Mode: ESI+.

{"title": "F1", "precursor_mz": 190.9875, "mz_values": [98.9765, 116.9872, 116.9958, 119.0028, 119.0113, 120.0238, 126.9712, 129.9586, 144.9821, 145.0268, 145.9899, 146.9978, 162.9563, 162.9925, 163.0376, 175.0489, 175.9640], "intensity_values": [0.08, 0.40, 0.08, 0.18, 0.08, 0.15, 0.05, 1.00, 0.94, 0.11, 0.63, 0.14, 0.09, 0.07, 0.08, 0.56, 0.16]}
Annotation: Probably not a sample metabolite as such: iron adduct ion, FeC4H9NO4+. Eluted at 1622 s.

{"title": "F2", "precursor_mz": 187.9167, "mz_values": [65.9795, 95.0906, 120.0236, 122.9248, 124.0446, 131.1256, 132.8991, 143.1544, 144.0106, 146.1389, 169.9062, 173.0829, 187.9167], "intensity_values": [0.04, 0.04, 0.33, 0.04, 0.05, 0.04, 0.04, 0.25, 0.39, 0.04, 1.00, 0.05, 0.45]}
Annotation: Precursor loses H2O to 169.9062. Formula: undetermined. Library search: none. Eluted at 1635 s.

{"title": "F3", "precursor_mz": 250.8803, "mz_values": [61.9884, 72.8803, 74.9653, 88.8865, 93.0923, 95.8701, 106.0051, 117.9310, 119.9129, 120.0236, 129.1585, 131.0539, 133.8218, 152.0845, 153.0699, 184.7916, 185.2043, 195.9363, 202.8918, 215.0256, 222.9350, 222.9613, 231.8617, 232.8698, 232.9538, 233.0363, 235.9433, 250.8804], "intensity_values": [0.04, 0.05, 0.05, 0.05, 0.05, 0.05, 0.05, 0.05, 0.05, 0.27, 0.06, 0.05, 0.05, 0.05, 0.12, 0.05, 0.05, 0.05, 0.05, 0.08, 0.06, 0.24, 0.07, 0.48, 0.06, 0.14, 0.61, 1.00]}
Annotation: Reads as inorganic or metal-containing ion. Eluted at 1653 s.

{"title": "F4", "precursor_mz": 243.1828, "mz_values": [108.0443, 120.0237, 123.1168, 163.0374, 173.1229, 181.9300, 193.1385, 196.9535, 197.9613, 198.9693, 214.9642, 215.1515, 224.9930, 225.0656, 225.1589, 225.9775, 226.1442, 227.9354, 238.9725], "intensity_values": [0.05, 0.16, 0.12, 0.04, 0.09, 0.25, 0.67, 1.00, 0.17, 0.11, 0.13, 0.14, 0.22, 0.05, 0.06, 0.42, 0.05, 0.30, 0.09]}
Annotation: Precursor loses C2H4 to 215.1515. Formula: undetermined. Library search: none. Eluted at 1669 s.

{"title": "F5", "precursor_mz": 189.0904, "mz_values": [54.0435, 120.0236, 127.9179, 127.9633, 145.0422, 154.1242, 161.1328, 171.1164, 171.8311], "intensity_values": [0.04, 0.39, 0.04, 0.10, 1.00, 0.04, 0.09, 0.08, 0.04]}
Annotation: Formula: undetermined. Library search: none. Eluted at 1687 s.

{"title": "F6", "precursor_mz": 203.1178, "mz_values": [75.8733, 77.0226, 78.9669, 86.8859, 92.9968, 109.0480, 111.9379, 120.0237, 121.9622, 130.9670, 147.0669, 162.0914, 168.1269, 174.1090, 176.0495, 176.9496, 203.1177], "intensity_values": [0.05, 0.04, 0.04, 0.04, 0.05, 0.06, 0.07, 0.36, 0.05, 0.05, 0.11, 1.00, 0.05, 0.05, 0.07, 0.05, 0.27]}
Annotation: Ion formula probably C12H15N2O+. Eluted at 1699 s.
Peak formulas, by exact mass: 203.1177 precursor | 162.0914 C10H12NO+ loss of C2H3N | 147.0669 C9H9NO+•

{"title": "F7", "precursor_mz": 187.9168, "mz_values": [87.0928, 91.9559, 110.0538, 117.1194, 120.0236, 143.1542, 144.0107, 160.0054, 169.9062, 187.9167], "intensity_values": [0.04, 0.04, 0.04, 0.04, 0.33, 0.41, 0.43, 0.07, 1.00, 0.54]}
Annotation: Precursor loses H2O to 169.9062. Formula: undetermined. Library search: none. Eluted at 1714 s.

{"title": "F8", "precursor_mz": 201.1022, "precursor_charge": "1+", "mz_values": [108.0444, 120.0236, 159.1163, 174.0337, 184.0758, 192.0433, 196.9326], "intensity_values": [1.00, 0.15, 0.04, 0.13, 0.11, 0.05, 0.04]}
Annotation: Ion formula probably C12H13N2O+. The call may need more than this one scan. Eluted at 1723 s.
Peak formulas, by exact mass: 184.0758 C12H10NO+ loss of NH3 | 108.0444 C6H6NO+ loss of C6H7N
Structure candidates for C12H12N2O [M+H]+, most likely first: 4,4`-Oxydianiline, Nc1ccc(Oc2ccc(N)cc2)cc1, p=27% | none of these, p=73%

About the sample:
Source given for the study: environmental samples
Instrument: LTQ Orbitrap Velos Pro
Run details: treatment: DBNPA biocide; setting: East Elk stream; material: stream water; health: hydraulic fracturing unimpacted; microcosm type: biotic; time: day 28
Title: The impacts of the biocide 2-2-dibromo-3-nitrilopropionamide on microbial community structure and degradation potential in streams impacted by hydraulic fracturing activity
